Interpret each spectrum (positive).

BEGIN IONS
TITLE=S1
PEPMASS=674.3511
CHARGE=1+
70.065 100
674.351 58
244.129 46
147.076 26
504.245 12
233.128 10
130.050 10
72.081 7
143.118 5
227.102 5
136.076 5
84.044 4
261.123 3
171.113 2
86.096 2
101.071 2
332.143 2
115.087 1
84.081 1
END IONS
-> Tentatively CC(N)C(=O)NC(C(=O)N1CCCC1C(=O)NC(Cc1ccc(O)cc1)C(=O)N1CCCC1C(=O)NC(CCC(N)=O)C(=O)O)C(C)C or a related isomer (C32H47N7O9, [M+H]+). Class: Carboxylic acids and derivatives. Confidence 0.56. RT 202 s.
Assigned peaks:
  70.065 C4H8N+
  72.081 C4H10N+
  84.044 C4H6NO+
  130.050 C5H8NO3+
  136.076 C8H10NO+
  143.118 C7H15N2O+
  147.076 C5H11N2O3+
  227.102 C10H15N2O4+
  233.128 C13H17N2O2+
  244.129 C10H18N3O4+
  504.245 C24H34N5O7+
  674.351 C32H48N7O9+ precursor
Ranked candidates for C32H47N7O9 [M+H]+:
  0.56 CC(N)C(=O)NC(C(=O)N1CCCC1C(=O)NC(Cc1ccc(O)cc1)C(=O)N1CCCC1C(=O)NC(CCC(N)=O)C(=O)O)C(C)C
  0.44 something else

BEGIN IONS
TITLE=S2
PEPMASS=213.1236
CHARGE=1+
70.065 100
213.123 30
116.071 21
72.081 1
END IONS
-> C10H17N2O3+; most likely C10H16N2O3 as [M+H]+. No structure assigned. Class: Carboxylic acids and derivatives. Confidence 0.90. RT 202 s.
Assigned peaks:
  70.065 C4H8N+
  116.071 C5H10NO2+ (C5H7NO lost)
  213.123 C10H17N2O3+ precursor
Ranked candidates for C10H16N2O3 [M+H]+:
  0.42 Pro-Pro, O=C(O)C1CCCN1C(=O)C1CCCN1
  0.58 something else

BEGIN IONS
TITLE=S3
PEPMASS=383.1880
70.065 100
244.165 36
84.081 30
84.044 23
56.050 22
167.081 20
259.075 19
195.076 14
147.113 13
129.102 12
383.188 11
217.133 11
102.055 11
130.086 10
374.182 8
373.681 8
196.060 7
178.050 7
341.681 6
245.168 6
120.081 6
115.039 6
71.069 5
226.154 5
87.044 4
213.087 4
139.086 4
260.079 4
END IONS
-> Small ions: 167.081 C8H11N2O2+, 147.113 C6H15N2O2+, 130.086 C6H12NO2+, 129.102 C6H13N2O+, 120.081 C8H10N+, 115.039 C5H7O3+, 102.055 C4H8NO2+, 84.081 C5H10N+, 84.044 C4H6NO+, 70.065 C4H8N+, 56.050 C3H6N+. Often a marker: 84.081 (lysine or pipecolate immonium), 84.044 (glutamate or glutamine fragment), 70.065 (proline immonium); isomers are possible. RT 202 s.

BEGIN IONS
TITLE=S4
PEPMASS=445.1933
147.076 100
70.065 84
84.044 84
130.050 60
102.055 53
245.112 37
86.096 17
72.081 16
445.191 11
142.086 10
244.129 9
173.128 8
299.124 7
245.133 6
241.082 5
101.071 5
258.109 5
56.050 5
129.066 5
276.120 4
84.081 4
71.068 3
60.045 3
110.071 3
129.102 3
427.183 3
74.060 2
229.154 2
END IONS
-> Tentative composition C18H29N4O9+. Confidence 0.59. RT 203 s.
Assigned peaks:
  56.050 C3H6N+
  70.065 C4H8N+
  72.081 C4H10N+
  84.044 C4H6NO+
  86.096 C5H12N+
  101.071 C4H9N2O+
  102.055 C4H8NO2+
  129.066 C5H9N2O2+
  130.050 C5H8NO3+
  142.086 C7H12NO2+
  147.076 C5H11N2O3+
  173.128 C8H17N2O2+
  241.082 C10H13N2O5+
  244.129 C10H18N3O4+
  258.109 C10H16N3O5+
  276.120 C10H18N3O6+
  299.124 C13H19N2O6+
  445.191 C18H29N4O9+ precursor

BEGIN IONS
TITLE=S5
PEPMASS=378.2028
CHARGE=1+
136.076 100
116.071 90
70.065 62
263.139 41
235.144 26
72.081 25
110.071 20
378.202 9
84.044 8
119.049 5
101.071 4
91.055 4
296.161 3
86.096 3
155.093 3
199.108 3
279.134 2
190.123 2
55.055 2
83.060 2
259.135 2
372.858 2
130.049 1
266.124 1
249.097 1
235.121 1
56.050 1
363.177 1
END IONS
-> Tentatively Tyr-Val-Pro, CC(C)C(NC(=O)C(N)Cc1ccc(O)cc1)C(=O)N1CCCC1C(=O)O or a related isomer (C19H27N3O5, [M+H]+). Class: Carboxylic acids and derivatives. Confidence 0.52. RT 203 s.
Assigned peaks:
  70.065 C4H8N+
  72.081 C4H10N+
  84.044 C4H6NO+
  110.071 C5H8N3+
  116.071 C5H10NO2+
  119.049 C8H7O+
  136.076 C8H10NO+
  235.144 C13H19N2O2+
  263.139 C14H19N2O3+
  378.202 C19H28N3O5+ precursor
Ranked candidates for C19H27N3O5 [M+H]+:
  0.27 Val-Tyr-Pro, CC(C)C(N)C(=O)NC(Cc1ccc(O)cc1)C(=O)N1CCCC1C(=O)O
  0.20 Tyr-Val-Pro, CC(C)C(NC(=O)C(N)Cc1ccc(O)cc1)C(=O)N1CCCC1C(=O)O
  0.53 something else

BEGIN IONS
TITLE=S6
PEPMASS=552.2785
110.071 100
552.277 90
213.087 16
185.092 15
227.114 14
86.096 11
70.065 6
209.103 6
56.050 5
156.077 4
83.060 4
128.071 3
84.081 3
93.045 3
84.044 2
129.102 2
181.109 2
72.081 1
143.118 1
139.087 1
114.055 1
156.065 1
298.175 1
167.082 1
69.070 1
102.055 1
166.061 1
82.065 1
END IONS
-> Tentative composition C24H38N7O8+. Class: Polypeptides. Confidence 0.82. RT 206 s.
Assigned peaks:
  56.050 C3H6N+
  70.065 C4H8N+
  86.096 C5H12N+
  110.071 C5H8N3+
  185.092 C8H13N2O3+
  209.103 C9H13N4O2+
  213.087 C9H13N2O4+
  227.114 C9H15N4O3+
  552.277 C24H38N7O8+ precursor

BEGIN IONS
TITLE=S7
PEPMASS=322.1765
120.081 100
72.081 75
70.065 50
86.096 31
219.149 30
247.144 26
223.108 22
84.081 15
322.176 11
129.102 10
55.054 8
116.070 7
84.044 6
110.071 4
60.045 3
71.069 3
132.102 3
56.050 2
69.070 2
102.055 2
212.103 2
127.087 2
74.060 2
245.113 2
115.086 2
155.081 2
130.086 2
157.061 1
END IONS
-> [M+H]+ of C16H23N3O4; probably Val-Phe-Gly, CC(C)C(N)C(=O)NC(Cc1ccccc1)C(=O)NCC(=O)O or a near isomer. Class: Polypeptides. Confidence 0.71. RT 206 s.
Assigned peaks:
  55.054 C4H7+
  70.065 C4H8N+
  72.081 C4H10N+
  84.044 C4H6NO+
  84.081 C5H10N+
  86.096 C5H12N+
  116.070 C5H10NO2+
  120.081 C8H10N+
  129.102 C6H13N2O+
  219.149 C13H19N2O+
  223.108 C11H15N2O3+ (C5H9NO lost)
  247.144 C14H19N2O2+ (C2H5NO2 lost)
  322.176 C16H24N3O4+ precursor
Ranked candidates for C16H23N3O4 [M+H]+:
  0.71 Val-Phe-Gly, CC(C)C(N)C(=O)NC(Cc1ccccc1)C(=O)NCC(=O)O
  0.29 something else

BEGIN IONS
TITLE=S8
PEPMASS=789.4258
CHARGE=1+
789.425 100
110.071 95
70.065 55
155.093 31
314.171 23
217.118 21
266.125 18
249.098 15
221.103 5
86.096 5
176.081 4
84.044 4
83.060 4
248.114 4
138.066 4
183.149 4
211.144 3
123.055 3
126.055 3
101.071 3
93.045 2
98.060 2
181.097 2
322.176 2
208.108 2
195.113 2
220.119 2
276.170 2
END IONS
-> Tentative composition C36H57N10O10+. Confidence 0.68. RT 206 s.
Assigned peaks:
  70.065 C4H8N+
  83.060 C4H7N2+
  84.044 C4H6NO+
  86.096 C5H12N+
  110.071 C5H8N3+
  155.093 C6H11N4O+
  176.081 C9H10N3O+
  217.118 C9H17N2O4+
  221.103 C10H13N4O2+
  248.114 C11H14N5O2+
  249.098 C11H13N4O3+
  266.125 C11H16N5O3+
  314.171 C14H24N3O5+
  789.425 C36H57N10O10+ precursor
Ranked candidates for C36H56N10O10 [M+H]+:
  0.08 CC(C)CC(NC(=O)C1CCCN1C(=O)C(CCC(N)=O)NC(=O)C(N)Cc1cnc[nH]1)C(=O)N1CCCC1C(=O)N1CCCC1C(=O)NC(C(=O)O)C(C)O (in silico)
  0.03 CCC(C)C(NC(=O)C1CCCN1C(=O)C(CCC(N)=O)NC(=O)C(N)Cc1cnc[nH]1)C(=O)N1CCCC1C(=O)N1CCCC1C(=O)NC(C(=O)O)C(C)O (in silico)
  0.89 something else

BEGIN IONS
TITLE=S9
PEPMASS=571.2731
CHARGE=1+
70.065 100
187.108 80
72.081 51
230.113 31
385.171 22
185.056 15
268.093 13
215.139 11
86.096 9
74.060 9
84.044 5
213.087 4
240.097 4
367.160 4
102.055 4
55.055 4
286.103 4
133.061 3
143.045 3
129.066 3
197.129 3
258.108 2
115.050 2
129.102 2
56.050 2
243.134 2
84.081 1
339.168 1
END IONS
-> Tentative composition C24H39N6O10+. Another ion of the same compound would help confirm this. Confidence 0.74. RT 206 s.
Assigned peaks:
  70.065 C4H8N+
  72.081 C4H10N+
  74.060 C3H8NO+
  84.044 C4H6NO+
  86.096 C5H12N+
  102.055 C4H8NO2+
  185.056 C7H9N2O4+
  187.108 C8H15N2O3+
  213.087 C9H13N2O4+
  215.139 C10H19N2O3+
  230.113 C9H16N3O4+
  240.097 C10H14N3O4+
  268.093 C11H14N3O5+
  367.160 C15H27O10+
  385.171 C16H25N4O7+

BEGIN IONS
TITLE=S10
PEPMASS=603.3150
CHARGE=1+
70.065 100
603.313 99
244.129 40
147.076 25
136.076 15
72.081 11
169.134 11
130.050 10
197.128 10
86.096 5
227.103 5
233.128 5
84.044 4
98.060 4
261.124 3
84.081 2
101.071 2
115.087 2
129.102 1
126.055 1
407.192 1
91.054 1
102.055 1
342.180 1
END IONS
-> [M+H]+ of C29H42N6O8; probably CC(C)C(N)C(=O)N1CCCC1C(=O)NC(Cc1ccc(O)cc1)C(=O)N1CCCC1C(=O)NC(CCC(N)=O)C(=O)O or a near isomer. Class: Polypeptides. Confidence 0.77. RT 207 s.
Assigned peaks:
  70.065 C4H8N+
  72.081 C4H10N+
  86.096 C5H12N+
  130.050 C5H8NO3+
  136.076 C8H10NO+
  147.076 C5H11N2O3+
  169.134 C9H17N2O+
  197.128 C10H17N2O2+
  227.103 C10H15N2O4+
  233.128 C13H17N2O2+
  244.129 C10H18N3O4+
  603.313 C29H43N6O8+ precursor
Ranked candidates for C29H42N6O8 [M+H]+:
  0.77 CC(C)C(N)C(=O)N1CCCC1C(=O)NC(Cc1ccc(O)cc1)C(=O)N1CCCC1C(=O)NC(CCC(N)=O)C(=O)O
  0.23 something else

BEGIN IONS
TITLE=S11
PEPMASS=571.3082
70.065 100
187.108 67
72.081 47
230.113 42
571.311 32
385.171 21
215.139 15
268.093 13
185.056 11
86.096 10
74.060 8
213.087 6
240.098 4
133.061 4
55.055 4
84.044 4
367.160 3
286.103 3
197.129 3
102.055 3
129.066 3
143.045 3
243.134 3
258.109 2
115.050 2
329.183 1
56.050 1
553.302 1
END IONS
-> Tentative composition C25H43N6O9+. The call may need more than this one scan. Confidence 0.64. RT 207 s.
Assigned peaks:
  55.055 C4H7+
  70.065 C4H8N+
  72.081 C4H10N+
  74.060 C3H8NO+
  86.096 C5H12N+
  133.061 C4H9N2O3+
  185.056 C7H9N2O4+
  187.108 C8H15N2O3+
  213.087 C9H13N2O4+
  215.139 C10H19N2O3+
  230.113 C9H16N3O4+
  240.098 C10H14N3O4+
  268.093 C11H14N3O5+
  385.171 C16H25N4O7+
  571.311 C25H43N6O9+ precursor

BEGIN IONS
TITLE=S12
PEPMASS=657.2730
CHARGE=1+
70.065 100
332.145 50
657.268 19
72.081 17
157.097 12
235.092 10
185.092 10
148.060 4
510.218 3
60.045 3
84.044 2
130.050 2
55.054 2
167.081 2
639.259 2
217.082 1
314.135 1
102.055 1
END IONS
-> Tentative composition C27H41N6O13+. Confidence 0.52. RT 208 s.
Assigned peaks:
  70.065 C4H8N+
  72.081 C4H10N+
  157.097 C7H13N2O2+
  185.092 C8H13N2O3+
  235.092 C8H15N2O6+
  332.145 C13H22N3O7+
  657.268 C27H41N6O13+ precursor

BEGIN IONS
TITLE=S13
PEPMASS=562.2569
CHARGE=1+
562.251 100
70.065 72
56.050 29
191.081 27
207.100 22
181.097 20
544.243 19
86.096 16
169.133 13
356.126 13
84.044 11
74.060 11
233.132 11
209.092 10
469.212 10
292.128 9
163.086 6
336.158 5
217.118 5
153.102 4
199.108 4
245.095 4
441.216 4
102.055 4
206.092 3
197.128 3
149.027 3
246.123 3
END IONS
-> C23H40N5O9S+; most likely C23H39N5O9S as [M+H]+. No structure assigned. Class: Polypeptides. A better scan would help confirm this. Confidence 0.81. RT 208 s.
Assigned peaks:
  56.050 C3H6N+
  70.065 C4H8N+
  74.060 C3H8NO+
  84.044 C4H6NO+
  86.096 C5H12N+
  102.055 C4H8NO2+
  153.102 C8H13N2O+
  163.086 C9H11N2O+
  169.133 C9H17N2O+
  181.097 C9H13N2O2+
  191.081 C10H11N2O2+
  199.108 C9H15N2O3+
  206.092 C10H12N3O2+
  207.100 C10H13N3O2+•
  209.092 C10H13N2O3+
  217.118 C9H17N2O4+
  292.128 C14H18N3O4+
  336.158 C13H26N3O5S+
  356.126 C15H22N3O5S+
  469.212 C21H33N4O6S+ (C2H7NO3 lost)
  544.243 C23H38N5O8S+ (H2O lost)
  562.251 C23H40N5O9S+ precursor

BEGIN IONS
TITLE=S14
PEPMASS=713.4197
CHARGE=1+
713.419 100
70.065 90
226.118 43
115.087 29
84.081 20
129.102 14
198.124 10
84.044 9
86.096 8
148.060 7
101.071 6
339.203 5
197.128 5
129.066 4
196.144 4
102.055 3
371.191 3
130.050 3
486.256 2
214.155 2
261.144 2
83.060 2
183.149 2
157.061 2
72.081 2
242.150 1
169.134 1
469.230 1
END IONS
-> Tentative composition C32H57N8O10+. Class: Carboxylic acids and derivatives. Confidence 0.90. RT 210 s.
Assigned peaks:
  70.065 C4H8N+
  84.044 C4H6NO+
  84.081 C5H10N+
  86.096 C5H12N+
  101.071 C4H9N2O+
  115.087 C5H11N2O+
  129.066 C5H9N2O2+
  129.102 C6H13N2O+
  148.060 C5H10NO4+
  196.144 C10H18N3O+
  197.128 C10H17N2O2+
  198.124 C9H16N3O2+
  226.118 C10H16N3O3+
  713.419 C32H57N8O10+ precursor

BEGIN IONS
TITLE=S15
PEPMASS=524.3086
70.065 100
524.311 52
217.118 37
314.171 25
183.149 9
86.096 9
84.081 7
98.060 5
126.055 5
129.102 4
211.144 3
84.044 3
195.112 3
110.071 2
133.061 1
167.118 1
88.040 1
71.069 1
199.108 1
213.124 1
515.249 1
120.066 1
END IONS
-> Small ions: 86.096 C5H12N+, 84.081 C5H10N+, 70.065 C4H8N+. Often a marker: 70.065 (proline immonium); isomers are possible. RT 210 s.

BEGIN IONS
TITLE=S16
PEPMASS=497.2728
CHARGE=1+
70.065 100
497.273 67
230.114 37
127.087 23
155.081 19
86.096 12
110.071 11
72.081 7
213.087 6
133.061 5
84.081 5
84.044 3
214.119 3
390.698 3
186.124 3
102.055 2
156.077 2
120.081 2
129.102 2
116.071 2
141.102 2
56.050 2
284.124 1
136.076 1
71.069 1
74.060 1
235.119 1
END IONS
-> Tentatively CCC(C)C(NC(=O)C1CCCN1C(=O)CN)C(=O)N1CCCC1C(=O)NC(CC(N)=O)C(=O)O or a related isomer (C22H36N6O7, [M+H]+). Class: Polypeptides. Confidence 0.52. RT 210 s.
Assigned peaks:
  70.065 C4H8N+
  72.081 C4H10N+
  84.081 C5H10N+
  86.096 C5H12N+
  110.071 C5H8N3+
  127.087 C6H11N2O+
  133.061 C4H9N2O3+
  155.081 C7H11N2O2+
  213.087 C9H13N2O4+
  230.114 C9H16N3O4+
  497.273 C22H37N6O7+ precursor
Ranked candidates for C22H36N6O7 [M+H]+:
  0.20 CCC(C)C(NC(=O)C1CCCN1C(=O)CN)C(=O)N1CCCC1C(=O)NC(CC(N)=O)C(=O)O
  0.06 CC(C)CC(NC(=O)C1CCCN1C(=O)CN)C(=O)N1CCCC1C(=O)NC(CC(N)=O)C(=O)O (in silico)
  0.74 something else

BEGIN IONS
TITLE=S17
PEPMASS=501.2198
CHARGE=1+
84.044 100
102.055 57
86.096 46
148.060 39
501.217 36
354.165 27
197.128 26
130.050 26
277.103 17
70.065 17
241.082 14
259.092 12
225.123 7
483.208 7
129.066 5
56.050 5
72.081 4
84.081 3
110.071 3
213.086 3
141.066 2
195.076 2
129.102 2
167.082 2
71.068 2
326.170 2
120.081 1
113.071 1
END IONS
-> C21H33N4O10+; most likely C21H32N4O10 as [M+H]+. No structure assigned. Confidence 0.87. RT 211 s.
Assigned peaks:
  56.050 C3H6N+
  70.065 C4H8N+
  72.081 C4H10N+
  84.044 C4H6NO+
  86.096 C5H12N+
  102.055 C4H8NO2+
  129.066 C5H9N2O2+
  130.050 C5H8NO3+
  148.060 C5H10NO4+
  197.128 C10H17N2O2+
  225.123 C11H17N2O3+
  241.082 C10H13N2O5+
  259.092 C10H15N2O6+
  277.103 C10H17N2O7+
  354.165 C16H24N3O6+
  483.208 C21H31N4O9+ (H2O lost)
  501.217 C21H33N4O10+ precursor
Ranked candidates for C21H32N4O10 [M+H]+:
  0.13 CC(C)CC(NC(=O)C1CCC(=O)N1)C(=O)NC(CCC(=O)O)C(=O)NC(CCC(=O)O)C(=O)O (in silico)
  0.05 CCC(C)C(NC(=O)C1CCC(=O)N1)C(=O)NC(CCC(=O)O)C(=O)NC(CCC(=O)O)C(=O)O (in silico)
  0.82 something else

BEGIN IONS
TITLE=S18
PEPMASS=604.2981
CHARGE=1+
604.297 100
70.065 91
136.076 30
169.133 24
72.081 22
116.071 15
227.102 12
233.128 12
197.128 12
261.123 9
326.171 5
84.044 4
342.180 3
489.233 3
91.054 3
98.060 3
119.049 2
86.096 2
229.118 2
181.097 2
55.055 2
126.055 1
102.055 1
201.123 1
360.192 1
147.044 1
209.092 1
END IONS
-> [M+H]+ of C29H41N5O9; probably beta-casochemotide-1, CC(C)C(NC(=O)C1CCCN1C(=O)C(N)Cc1ccc(O)cc1)C(=O)NC(CCC(=O)O)C(=O)N1CCCC1C(=O)O or a near isomer. Class: Polypeptides. Confidence 0.77. RT 213 s.
Assigned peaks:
  70.065 C4H8N+
  72.081 C4H10N+
  84.044 C4H6NO+
  116.071 C5H10NO2+
  136.076 C8H10NO+
  169.133 C9H17N2O+
  197.128 C10H17N2O2+
  227.102 C10H15N2O4+
  233.128 C13H17N2O2+
  261.123 C14H17N2O3+
  326.171 C15H24N3O5+
  604.297 C29H42N5O9+ precursor
Ranked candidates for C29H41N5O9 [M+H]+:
  0.77 beta-casochemotide-1, CC(C)C(NC(=O)C1CCCN1C(=O)C(N)Cc1ccc(O)cc1)C(=O)NC(CCC(=O)O)C(=O)N1CCCC1C(=O)O
  0.23 something else

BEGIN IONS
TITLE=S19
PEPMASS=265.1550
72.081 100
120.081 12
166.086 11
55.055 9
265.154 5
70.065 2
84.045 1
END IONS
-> [M+H]+ of C14H20N2O3; probably Valylphenylalanine, CC(C)C(N)C(=O)NC(Cc1ccccc1)C(=O)O or a near isomer. Class: Carboxylic acids and derivatives. Confidence 0.77. RT 213 s.
Assigned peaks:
  55.055 C4H7+
  72.081 C4H10N+
  120.081 C8H10N+
  166.086 C9H12NO2+ (C5H9NO lost)
  265.154 C14H21N2O3+ precursor
Ranked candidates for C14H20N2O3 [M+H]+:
  0.77 Valylphenylalanine, CC(C)C(N)C(=O)NC(Cc1ccccc1)C(=O)O
  0.23 something else

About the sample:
Sample origin: Pseudomonas aeruginosa
MS platform: Q Exactive
Study design: Eight clinical Pseudomonas aeruginosa isolates from cystic fibrosis patients were cultured in LB and extracted with three solvent methods to profile specialized metabolites such as quinolones, rhamnolipids, phenazines and pyochelins. Extraction solvent effects on metabolite diversity were compared.
Health: cystic fibrosis clinical isolate
Extract: methanol
Material: culture
Strain: isolate VVP77
Medium: Lysogeny Broth (LB)
Dataset: P aeruginosa specialized metabolome
